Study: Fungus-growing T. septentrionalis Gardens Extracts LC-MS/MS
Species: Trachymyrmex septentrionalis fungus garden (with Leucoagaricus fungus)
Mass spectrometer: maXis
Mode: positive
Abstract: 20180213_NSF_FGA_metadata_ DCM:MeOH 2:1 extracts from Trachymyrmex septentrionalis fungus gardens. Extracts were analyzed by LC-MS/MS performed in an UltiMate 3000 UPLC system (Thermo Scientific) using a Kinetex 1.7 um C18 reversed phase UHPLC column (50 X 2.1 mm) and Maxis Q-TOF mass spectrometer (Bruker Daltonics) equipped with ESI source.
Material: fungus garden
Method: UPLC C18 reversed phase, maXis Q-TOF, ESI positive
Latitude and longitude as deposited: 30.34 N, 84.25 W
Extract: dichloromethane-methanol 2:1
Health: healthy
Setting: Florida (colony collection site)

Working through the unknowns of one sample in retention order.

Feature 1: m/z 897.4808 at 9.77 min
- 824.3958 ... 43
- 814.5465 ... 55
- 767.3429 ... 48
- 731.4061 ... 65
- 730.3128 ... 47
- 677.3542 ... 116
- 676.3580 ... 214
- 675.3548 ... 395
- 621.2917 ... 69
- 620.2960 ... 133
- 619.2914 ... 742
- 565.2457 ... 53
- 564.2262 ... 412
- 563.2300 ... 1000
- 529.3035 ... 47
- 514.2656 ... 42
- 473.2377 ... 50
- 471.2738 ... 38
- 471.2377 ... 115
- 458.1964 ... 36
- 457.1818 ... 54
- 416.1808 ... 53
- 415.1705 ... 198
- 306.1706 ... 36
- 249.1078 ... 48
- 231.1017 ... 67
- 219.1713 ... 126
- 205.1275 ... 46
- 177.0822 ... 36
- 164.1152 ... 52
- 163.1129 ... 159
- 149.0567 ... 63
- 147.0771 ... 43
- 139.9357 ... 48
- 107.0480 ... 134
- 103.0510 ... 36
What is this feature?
Best ion formula, uncertain: C53H69O12+. Estimated probability 0.57.
Peak formulas, by exact mass: 107.0480 C7H7O+; 163.1129 C11H15O+; 231.1017 C14H15O3+; 415.1705 C30H23O2+; 457.1818 C32H25O3+; 471.2377 C27H35O7+; 473.2377 C23H37O10+; 529.3035 C27H45O10+; 563.2300 C32H35O9+; 565.2457 C32H37O9+; 619.2914 C36H43O9+; 621.2917 C32H45O12+; 675.3548 C40H51O9+; 676.3580 C40H52O9+•; 677.3542 C36H53O12+; 767.3429 C45H51O11+
Chance of each structure for C53H68O12 [M+H]+: 14% CC(C)(C)c1cc(CCC(=O)OCC(COC(=O)CCc2ccc(O)cc2)(COC(=O)CCc2ccc(O)cc2)COC(=O)CCc2cc(C(C)(C)C)c(O)c(C(C)(C)C)c2)ccc1O (in silico); 86% not listed

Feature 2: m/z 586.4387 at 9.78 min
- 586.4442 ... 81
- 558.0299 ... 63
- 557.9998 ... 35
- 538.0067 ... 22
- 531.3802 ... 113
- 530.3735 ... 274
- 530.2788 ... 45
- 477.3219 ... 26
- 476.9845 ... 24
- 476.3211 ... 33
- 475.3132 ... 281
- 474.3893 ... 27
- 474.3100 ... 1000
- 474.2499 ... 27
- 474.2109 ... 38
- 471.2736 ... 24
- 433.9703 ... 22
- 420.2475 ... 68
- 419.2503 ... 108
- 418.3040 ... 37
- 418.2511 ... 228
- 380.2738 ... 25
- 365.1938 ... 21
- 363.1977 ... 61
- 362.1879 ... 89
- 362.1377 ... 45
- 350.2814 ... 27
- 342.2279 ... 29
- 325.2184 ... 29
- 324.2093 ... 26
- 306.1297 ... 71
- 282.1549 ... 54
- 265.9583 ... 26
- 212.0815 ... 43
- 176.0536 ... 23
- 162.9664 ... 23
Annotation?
Likely formula C36H60NO3P ([M+H]+, ion C36H61NO3P+). Estimated probability 0.79.
Peak formulas, by exact mass: 362.1879 C20H29NO3P+; 418.2511 C24H37NO3P+; 474.3100 C28H45NO3P+; 530.3735 C32H53NO3P+ loss of C4H8; 531.3802 C32H54NO3P+•; 586.4442 C36H61NO3P+ precursor
Chance of each structure for C36H60NO3P [M+H]+: 11% CCCCN(CCCC)P(=O)(Oc1ccc(C(C)(C)C)cc1C(C)(C)C)Oc1ccc(C(C)(C)C)cc1C(C)(C)C (in silico); 3% CC(C)(C)c1cc(C(C)(C)C)c(OP(N)(=O)Oc2c(C(C)(C)C)cc(C(C)(C)C)cc2C(C)(C)C)c(C(C)(C)C)c1 (in silico); 86% not listed

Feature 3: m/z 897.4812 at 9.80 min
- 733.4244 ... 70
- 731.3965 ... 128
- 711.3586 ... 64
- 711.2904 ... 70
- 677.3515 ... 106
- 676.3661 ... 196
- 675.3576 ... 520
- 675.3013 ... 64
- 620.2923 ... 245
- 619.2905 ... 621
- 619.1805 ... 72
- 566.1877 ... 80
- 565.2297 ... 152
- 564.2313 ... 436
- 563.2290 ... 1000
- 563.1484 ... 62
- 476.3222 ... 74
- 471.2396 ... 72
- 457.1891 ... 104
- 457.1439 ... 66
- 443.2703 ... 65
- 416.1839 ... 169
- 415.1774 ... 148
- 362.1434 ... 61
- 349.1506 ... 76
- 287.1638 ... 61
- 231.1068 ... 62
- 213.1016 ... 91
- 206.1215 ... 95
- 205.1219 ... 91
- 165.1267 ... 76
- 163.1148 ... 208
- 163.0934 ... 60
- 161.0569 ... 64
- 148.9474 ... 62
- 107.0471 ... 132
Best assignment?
Best ion formula, uncertain: C53H69O12+. Estimated probability 0.57.
Peak formulas, by exact mass: 165.1267 C11H17O+; 205.1219 C13H17O2+; 287.1638 C18H23O3+; 349.1506 C15H25O9+; 415.1774 C23H27O7+; 416.1839 C23H28O7+•; 443.2703 C34H35+; 457.1439 C31H21O4+; 457.1891 C25H29O8+; 471.2396 C27H35O7+; 563.2290 C32H35O9+; 565.2297 C28H37O12+; 619.1805 C33H31O12+; 619.2905 C36H43O9+; 675.3576 C40H51O9+; 676.3661 C40H52O9+•; 711.3586 C43H51O9+; 733.4244 C51H57O4+
Chance of each structure for C53H68O12 [M+H]+: 14% CC(C)(C)c1cc(CCC(=O)OCC(COC(=O)CCc2ccc(O)cc2)(COC(=O)CCc2ccc(O)cc2)COC(=O)CCc2cc(C(C)(C)C)c(O)c(C(C)(C)C)c2)ccc1O (in silico); 86% not listed

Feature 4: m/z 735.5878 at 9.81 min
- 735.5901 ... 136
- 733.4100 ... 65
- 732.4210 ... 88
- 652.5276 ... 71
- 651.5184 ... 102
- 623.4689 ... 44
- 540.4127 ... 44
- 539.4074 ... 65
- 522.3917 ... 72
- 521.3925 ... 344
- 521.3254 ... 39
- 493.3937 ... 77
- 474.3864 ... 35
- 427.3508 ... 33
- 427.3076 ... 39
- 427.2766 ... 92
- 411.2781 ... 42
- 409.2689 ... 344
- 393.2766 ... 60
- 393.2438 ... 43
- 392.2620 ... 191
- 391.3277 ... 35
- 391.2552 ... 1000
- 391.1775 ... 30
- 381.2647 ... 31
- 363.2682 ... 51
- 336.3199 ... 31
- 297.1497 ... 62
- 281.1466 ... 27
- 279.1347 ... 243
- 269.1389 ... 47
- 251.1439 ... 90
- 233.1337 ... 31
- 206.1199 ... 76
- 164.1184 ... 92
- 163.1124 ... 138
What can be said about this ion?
Best ion formula, uncertain: C43H79N2O7+. Estimated probability 0.59.
Peak formulas, by exact mass: 163.1124 C11H15O+; 251.1439 C18H19O+; 269.1389 C14H21O5+; 279.1347 C14H19N2O4+; 297.1497 C19H21O3+; 363.2682 C26H35O+; 392.2620 C19H38NO7+; 393.2438 C26H33O3+; 409.2689 C22H37N2O5+; 521.3925 C30H53N2O5+; 539.4074 C30H55N2O6+; 651.5184 C39H71O7+ loss of C4H8N2; 735.5901 C43H79N2O7+ precursor

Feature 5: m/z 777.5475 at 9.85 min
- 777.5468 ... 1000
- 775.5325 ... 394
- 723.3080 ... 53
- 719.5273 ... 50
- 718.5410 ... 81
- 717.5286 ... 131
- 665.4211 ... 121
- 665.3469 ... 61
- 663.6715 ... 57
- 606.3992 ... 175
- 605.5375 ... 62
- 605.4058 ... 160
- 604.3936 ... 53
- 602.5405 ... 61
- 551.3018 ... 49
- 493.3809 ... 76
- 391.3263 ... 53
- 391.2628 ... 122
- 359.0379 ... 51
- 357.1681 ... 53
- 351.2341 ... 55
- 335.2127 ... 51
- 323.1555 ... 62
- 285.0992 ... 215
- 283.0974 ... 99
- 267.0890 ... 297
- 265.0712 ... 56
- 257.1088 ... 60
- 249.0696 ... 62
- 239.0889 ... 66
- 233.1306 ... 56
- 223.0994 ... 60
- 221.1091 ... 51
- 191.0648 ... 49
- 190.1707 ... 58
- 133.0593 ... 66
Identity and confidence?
Losses from the precursor: C2H4O2 to 717.5286. No formula scored well. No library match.

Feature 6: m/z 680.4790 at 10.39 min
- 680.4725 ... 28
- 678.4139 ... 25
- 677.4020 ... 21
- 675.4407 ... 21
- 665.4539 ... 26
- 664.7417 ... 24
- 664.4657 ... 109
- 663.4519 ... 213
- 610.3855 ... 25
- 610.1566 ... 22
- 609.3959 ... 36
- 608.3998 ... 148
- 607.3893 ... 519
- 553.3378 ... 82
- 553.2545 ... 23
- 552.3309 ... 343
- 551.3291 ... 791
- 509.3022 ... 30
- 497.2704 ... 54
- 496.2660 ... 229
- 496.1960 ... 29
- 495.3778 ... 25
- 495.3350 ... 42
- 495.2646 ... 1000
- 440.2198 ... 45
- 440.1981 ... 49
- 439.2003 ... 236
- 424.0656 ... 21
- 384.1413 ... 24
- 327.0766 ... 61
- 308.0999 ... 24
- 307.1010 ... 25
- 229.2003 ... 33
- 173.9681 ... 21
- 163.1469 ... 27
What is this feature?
[M+NH4]+ of C42H63O4P, probably Tris(2,4-di-tert-butylphenyl)phosphate, CC(C)(C)c1ccc(OP(=O)(Oc2ccc(C(C)(C)C)cc2C(C)(C)C)Oc2ccc(C(C)(C)C)cc2C(C)(C)C)c(C(C)(C)C)c1. Estimated probability 0.79.
Peak formulas, by exact mass: 327.0766 C18H16O4P+; 439.2003 C26H32O4P+; 440.1981 C25H31NO4P+; 495.2646 C30H40O4P+; 551.3291 C34H48O4P+; 607.3893 C38H56O4P+ loss of C4H11N; 608.3998 C38H57O4P+•; 663.4519 C42H64O4P+ loss of NH3; 664.4657 C42H65O4P+•
Chance of each structure for C42H63O4P [M+NH4]+: 79% Tris(2,4-di-tert-butylphenyl)phosphate, CC(C)(C)c1ccc(OP(=O)(Oc2ccc(C(C)(C)C)cc2C(C)(C)C)Oc2ccc(C(C)(C)C)cc2C(C)(C)C)c(C(C)(C)C)c1; 21% not listed

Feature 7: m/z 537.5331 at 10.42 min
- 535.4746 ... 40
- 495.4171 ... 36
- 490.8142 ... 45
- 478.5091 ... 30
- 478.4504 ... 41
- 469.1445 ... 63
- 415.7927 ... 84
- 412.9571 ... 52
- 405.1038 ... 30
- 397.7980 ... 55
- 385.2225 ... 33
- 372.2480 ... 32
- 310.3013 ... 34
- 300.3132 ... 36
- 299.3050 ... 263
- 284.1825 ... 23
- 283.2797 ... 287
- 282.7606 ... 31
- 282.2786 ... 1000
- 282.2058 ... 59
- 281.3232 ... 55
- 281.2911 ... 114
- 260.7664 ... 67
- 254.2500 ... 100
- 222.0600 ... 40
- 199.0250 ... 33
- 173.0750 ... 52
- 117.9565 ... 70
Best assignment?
Likely formula C34H68N2O2 ([M+H]+, ion C34H69N2O2+). This scan alone may not settle the call. Estimated probability 0.70.
Peak formulas, by exact mass: 254.2500 C16H32NO+; 282.2786 C18H36NO+; 299.3050 C18H39N2O+
Chance of each structure for C34H68N2O2 [M+H]+: 27% N-[2-(hexadecanoylamino)ethyl]hexadecanamide, CCCCCCCCCCCCCCCC(=O)NCCNC(=O)CCCCCCCCCCCCCCC; 73% not listed

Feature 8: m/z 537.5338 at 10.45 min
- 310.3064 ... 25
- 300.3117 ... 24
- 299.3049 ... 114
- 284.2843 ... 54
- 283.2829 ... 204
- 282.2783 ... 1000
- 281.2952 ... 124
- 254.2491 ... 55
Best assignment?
Tentatively N-[2-(hexadecanoylamino)ethyl]hexadecanamide, CCCCCCCCCCCCCCCC(=O)NCCNC(=O)CCCCCCCCCCCCCCC or a related isomer (C34H68N2O2, [M+H]+). Class: Fatty Acyls. Estimated probability 0.67.
Peak formulas, by exact mass: 254.2491 C16H32NO+; 281.2952 C18H37N2+; 282.2783 C18H36NO+; 299.3049 C18H39N2O+
Chance of each structure for C34H68N2O2 [M+H]+: 67% N-[2-(hexadecanoylamino)ethyl]hexadecanamide, CCCCCCCCCCCCCCCC(=O)NCCNC(=O)CCCCCCCCCCCCCCC; 33% not listed

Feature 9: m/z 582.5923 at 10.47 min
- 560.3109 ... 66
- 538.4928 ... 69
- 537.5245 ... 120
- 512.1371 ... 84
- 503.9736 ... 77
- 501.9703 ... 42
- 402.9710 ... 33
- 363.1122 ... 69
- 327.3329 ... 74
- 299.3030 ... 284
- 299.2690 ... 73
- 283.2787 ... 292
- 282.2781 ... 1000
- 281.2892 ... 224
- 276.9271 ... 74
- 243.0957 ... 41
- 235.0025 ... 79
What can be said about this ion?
Tentatively N-[2-(hexadecanoylamino)ethyl]octadecanamide, CCCCCCCCCCCCCCCCCC(=O)NCCNC(=O)CCCCCCCCCCCCCCC or a related isomer (C36H72N2O2, [M+NH4]+). This scan alone may not settle the call. Estimated probability 0.67.
Peak formulas, by exact mass: 282.2781 C18H36NO+; 299.2690 C17H35N2O2+
Chance of each structure for C36H72N2O2 [M+NH4]+: 67% N-[2-(hexadecanoylamino)ethyl]octadecanamide, CCCCCCCCCCCCCCCCCC(=O)NCCNC(=O)CCCCCCCCCCCCCCC; 33% not listed

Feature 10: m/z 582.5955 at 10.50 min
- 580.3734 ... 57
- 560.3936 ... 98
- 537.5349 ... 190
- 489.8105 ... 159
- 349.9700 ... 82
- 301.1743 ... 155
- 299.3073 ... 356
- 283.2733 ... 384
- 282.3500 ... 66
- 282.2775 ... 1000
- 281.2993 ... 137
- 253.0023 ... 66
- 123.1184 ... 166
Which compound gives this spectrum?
Best ion formula, uncertain: C36H76N3O2+. This scan alone may not settle the call. Estimated probability 0.59.
Peak formulas, by exact mass: 282.2775 C18H36NO+; 283.2733 C17H35N2O+; 299.3073 C18H39N2O+; 537.5349 C34H69N2O2+ loss of C2H7N
Chance of each structure for C36H72N2O2 [M+NH4]+: 38% N-[2-(hexadecanoylamino)ethyl]octadecanamide, CCCCCCCCCCCCCCCCCC(=O)NCCNC(=O)CCCCCCCCCCCCCCC; 62% not listed

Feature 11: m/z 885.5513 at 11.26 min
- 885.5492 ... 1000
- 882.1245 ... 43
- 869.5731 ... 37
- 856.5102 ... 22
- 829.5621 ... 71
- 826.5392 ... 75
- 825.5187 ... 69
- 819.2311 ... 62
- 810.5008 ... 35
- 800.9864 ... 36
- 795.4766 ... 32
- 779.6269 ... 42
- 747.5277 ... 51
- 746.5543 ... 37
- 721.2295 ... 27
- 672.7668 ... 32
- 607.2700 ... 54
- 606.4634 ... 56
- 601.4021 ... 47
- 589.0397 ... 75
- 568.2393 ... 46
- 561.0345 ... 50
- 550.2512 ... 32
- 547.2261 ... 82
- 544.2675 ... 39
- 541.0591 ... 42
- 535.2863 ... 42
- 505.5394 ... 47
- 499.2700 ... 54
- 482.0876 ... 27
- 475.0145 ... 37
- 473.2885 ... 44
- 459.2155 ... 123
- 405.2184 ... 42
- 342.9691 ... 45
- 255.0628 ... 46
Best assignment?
Best ion formula, uncertain: C55H73N4O6+. This ion alone may not settle the call. Estimated probability 0.52.
Peak formulas, by exact mass: 255.0628 C10H11N2O6+; 499.2700 C30H35N4O3+; 544.2675 C33H38NO6+; 547.2261 C34H31N2O5+; 550.2512 C39H34O3+•; 568.2393 C37H32N2O4+•; 607.2700 C36H37N3O6+•; 795.4766 C52H63N2O5+ loss of C3H10N2O; 810.5008 C53H66N2O5+•; 825.5187 C54H69N2O5+ loss of CH4N2O; 829.5621 C53H73N4O4+ loss of C2O2; 856.5102 C53H68N4O6+•; 885.5492 C55H73N4O6+ precursor

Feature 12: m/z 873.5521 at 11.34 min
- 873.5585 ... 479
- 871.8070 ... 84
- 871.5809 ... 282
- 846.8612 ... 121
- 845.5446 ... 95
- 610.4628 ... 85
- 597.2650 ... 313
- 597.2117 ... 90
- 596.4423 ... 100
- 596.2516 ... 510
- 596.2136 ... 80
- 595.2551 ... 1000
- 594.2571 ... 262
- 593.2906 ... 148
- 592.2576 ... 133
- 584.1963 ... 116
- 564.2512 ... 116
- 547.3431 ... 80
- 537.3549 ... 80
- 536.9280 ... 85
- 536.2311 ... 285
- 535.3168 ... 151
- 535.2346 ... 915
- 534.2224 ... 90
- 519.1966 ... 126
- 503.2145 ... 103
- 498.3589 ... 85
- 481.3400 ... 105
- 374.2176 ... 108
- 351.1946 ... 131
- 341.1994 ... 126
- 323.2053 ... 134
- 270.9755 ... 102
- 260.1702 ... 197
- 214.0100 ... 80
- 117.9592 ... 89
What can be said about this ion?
Best ion formula, uncertain: C54H73N4O6+. Estimated probability 0.57.
Peak formulas, by exact mass: 214.0100 C6H4N3O6+; 351.1946 C23H27O3+; 498.3589 C31H48NO4+; 503.2145 C29H31N2O6+; 535.2346 C32H31N4O4+; 535.3168 C32H43N2O5+; 536.2311 C33H32N2O5+•; 564.2512 C34H34N3O5+; 592.2576 C36H36N2O6+•; 593.2906 C38H41O6+; 594.2571 C35H36N3O6+; 595.2551 C34H35N4O6+; 873.5585 C54H73N4O6+ precursor
Chance of each structure for C54H72N4O6 [M+H]+: 19% CCC1=C(C)c2cc3[nH]c(cc4nc(c5c6[nH]c(cc1n2)c(C)c6C(=O)C5C(=O)OC)C(CCC(=O)OCC=C(C)CCCC(C)CCCC(C)CCCC(C)C)C4C)c(C)c3C=O; 4% CCC1=C(C)c2cc3[nH]c(cc4nc(c5c6[nH]c(cc1n2)c(C)c6C(O)=C5C(=O)OC)C(CCC(=O)OCC=C(C)CCCC(C)CCCC(C)CCCC(C)C)C4C)c(C)c3C=O; 4% CCC1=C(C)c2cc3nc(cc4[nH]c(c5c6[nH]c(cc1n2)c(C)c6C(O)=C5C(=O)OC)C(CCC(=O)OCC=C(C)CCCC(C)CCCC(C)CCCC(C)C)C4C)C(C)=C3C=O; 73% not listed

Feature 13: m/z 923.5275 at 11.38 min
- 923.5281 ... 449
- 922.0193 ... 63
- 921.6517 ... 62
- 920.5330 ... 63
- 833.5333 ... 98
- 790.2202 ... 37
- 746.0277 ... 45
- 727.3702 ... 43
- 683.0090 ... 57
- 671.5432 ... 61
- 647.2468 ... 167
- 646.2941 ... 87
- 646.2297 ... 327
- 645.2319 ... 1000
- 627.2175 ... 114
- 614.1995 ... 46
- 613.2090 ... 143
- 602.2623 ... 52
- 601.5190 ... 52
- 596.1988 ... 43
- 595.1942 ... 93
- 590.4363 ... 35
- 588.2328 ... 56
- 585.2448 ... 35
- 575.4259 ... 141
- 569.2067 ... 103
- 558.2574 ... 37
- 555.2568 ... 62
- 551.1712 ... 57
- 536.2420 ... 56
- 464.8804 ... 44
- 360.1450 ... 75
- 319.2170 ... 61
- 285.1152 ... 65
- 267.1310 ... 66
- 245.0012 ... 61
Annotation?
Best ion formula, uncertain: C55H72N4NaO7+. Estimated probability 0.57.
Peak formulas, by exact mass: 551.1712 C32H24N4NaO4+; 588.2328 C35H35NNaO6+; 595.1942 C34H28N4NaO5+; 613.2090 C34H30N4NaO6+; 627.2175 C35H32N4NaO6+; 923.5281 C55H72N4NaO7+ precursor

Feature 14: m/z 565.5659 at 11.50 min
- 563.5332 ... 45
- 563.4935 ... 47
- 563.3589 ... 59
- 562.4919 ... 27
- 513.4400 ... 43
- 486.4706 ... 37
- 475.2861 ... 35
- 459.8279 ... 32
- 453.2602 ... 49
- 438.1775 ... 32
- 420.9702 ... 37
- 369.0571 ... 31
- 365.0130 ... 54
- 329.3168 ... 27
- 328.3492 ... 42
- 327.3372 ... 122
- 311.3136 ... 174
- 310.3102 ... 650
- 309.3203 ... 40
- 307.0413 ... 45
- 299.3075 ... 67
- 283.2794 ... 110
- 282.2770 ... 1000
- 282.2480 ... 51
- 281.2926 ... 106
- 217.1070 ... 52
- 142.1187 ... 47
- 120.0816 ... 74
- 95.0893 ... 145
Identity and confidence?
Composition C36H73N2O2+; not identified further. This scan alone may not settle the call.

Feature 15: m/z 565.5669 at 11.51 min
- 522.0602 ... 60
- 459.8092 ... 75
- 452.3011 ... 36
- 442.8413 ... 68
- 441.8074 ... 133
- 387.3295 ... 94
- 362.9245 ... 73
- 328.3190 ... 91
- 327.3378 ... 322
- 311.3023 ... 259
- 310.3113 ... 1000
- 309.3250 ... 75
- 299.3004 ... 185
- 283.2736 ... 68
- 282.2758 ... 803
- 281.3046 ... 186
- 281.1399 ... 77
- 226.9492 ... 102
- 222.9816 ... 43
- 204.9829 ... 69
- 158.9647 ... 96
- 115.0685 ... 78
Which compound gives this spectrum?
Likely formula C36H72N2O2 ([M+H]+, ion C36H73N2O2+). Much of the strong signal is not assigned to this ion.
